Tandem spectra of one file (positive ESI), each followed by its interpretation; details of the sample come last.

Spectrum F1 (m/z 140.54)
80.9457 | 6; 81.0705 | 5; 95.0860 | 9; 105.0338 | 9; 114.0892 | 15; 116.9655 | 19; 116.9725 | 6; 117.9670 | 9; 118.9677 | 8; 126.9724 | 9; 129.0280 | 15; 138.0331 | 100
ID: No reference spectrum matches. Formula: undetermined. RT = 5.0 min

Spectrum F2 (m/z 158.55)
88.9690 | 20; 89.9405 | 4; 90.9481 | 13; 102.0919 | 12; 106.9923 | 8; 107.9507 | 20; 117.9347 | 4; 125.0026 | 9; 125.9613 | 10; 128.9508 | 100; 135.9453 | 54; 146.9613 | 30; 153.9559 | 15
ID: Likely inorganic or metal-containing ion. Estimated probability 0.80. RT = 5.1 min

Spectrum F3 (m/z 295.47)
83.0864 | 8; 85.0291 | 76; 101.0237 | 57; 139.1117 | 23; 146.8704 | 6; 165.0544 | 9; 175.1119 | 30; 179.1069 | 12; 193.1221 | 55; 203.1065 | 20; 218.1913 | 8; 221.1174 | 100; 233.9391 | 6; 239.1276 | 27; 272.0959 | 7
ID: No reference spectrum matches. Formula: undetermined. Small ions: 85.0291 C4H5O2+. RT = 5.1 min

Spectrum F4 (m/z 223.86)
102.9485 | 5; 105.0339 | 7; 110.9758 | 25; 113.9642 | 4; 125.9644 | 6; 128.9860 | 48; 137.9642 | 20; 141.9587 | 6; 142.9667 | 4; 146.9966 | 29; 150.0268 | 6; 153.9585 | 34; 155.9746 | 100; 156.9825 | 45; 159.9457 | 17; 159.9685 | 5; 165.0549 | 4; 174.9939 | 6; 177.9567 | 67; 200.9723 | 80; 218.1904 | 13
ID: Likely inorganic or metal-containing ion. Estimated probability 0.65. RT = 5.1 min

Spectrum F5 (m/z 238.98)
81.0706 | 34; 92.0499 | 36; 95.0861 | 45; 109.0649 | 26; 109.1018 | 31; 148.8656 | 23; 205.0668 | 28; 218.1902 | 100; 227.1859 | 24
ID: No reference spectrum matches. Formula: undetermined. RT = 5.2 min

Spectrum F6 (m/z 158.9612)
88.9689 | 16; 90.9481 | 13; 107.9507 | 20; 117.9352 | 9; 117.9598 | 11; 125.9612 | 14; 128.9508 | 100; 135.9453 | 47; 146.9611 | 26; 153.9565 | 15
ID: Likely inorganic or metal-containing ion. Estimated probability 0.80. RT = 5.2 min

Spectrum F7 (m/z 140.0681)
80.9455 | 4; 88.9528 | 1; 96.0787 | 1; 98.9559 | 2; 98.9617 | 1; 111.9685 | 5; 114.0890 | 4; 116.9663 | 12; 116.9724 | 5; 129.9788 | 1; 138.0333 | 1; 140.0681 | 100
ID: Likely inorganic or metal-containing ion. Estimated probability 0.80. RT = 5.2 min

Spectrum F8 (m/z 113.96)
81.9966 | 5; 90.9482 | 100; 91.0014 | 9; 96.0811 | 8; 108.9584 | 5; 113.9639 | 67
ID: Likely inorganic or metal-containing ion. This scan alone may not settle the call. Estimated probability 0.78. RT = 5.3 min

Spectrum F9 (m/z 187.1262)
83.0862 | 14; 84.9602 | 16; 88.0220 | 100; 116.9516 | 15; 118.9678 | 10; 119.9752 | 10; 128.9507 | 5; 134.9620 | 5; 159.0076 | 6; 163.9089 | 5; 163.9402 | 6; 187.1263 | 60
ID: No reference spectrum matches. Formula: undetermined. Small ions: 83.0862 C6H11+. RT = 5.3 min

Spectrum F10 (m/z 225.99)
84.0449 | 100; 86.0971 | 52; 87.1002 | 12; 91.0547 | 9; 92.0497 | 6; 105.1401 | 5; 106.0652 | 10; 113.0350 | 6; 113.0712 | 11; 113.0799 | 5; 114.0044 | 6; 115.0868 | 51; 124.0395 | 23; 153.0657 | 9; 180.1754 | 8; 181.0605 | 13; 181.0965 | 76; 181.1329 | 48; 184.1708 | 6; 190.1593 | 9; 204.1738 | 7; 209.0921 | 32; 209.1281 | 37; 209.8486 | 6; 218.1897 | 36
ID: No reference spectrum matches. Formula: undetermined. RT = 5.3 min

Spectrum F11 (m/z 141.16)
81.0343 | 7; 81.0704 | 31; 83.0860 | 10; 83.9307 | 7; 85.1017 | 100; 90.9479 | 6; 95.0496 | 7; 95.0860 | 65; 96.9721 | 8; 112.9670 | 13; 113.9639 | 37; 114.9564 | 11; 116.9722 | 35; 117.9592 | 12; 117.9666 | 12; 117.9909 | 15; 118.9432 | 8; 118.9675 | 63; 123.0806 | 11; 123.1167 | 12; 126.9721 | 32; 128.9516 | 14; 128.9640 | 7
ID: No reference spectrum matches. Formula: undetermined. RT = 5.3 min

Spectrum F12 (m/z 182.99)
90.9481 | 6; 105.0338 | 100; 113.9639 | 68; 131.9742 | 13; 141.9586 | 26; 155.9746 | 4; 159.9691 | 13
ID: Likely inorganic or metal-containing ion. Estimated probability 0.80. RT = 5.4 min

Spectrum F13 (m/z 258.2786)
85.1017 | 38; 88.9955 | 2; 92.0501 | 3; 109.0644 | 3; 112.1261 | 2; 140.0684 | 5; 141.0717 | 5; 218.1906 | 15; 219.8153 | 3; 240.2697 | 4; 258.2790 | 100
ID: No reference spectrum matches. Formula: undetermined. Small ions: 85.1017 C6H13+. RT = 5.4 min

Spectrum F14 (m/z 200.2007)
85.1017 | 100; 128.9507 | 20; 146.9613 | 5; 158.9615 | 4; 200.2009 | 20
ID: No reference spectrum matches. Formula: undetermined. Small ions: 85.1017 C6H13+. RT = 5.4 min

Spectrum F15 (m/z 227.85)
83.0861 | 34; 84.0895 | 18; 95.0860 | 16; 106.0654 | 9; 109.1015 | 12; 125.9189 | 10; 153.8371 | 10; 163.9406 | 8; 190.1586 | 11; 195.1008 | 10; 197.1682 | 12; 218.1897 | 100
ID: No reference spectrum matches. Formula: undetermined. RT = 5.5 min

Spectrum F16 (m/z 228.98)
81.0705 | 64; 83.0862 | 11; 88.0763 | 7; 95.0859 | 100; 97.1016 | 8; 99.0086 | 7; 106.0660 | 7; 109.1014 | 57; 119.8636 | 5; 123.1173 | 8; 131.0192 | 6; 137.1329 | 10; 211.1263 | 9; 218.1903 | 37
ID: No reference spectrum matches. Formula: undetermined. RT = 5.6 min

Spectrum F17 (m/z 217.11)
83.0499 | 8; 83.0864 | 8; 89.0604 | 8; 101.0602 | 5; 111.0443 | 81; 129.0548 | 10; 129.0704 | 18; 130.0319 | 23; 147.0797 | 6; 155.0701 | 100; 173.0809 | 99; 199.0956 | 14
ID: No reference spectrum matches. Formula: undetermined. Small ions: 83.0864 C6H11+, 83.0499 C5H7O+. RT = 5.7 min

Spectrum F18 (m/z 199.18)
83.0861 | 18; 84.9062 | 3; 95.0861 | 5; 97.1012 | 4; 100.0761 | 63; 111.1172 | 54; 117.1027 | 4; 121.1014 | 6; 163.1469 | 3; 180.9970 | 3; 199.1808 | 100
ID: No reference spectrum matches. Formula: undetermined. Small ions: 117.1027 C5H13N2O+, 111.1172 C8H15+, 100.0761 C5H10NO+, 97.1012 C7H13+, 95.0861 C7H11+, 83.0861 C6H11+. RT = 5.7 min

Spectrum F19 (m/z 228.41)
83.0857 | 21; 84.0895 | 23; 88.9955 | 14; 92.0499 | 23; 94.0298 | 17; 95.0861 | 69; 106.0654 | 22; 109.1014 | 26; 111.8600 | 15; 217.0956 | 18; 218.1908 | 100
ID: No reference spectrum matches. Formula: undetermined. RT = 5.7 min

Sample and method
Organism or sample type: Streptomyces albus
Mass spectrometer: Q Exactive
Preparation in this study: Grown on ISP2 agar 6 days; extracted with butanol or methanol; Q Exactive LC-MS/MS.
Strain: J1074
Time: 6 days
Medium: ISP2 agar
Data set: Streptomyces albus J1074
Repository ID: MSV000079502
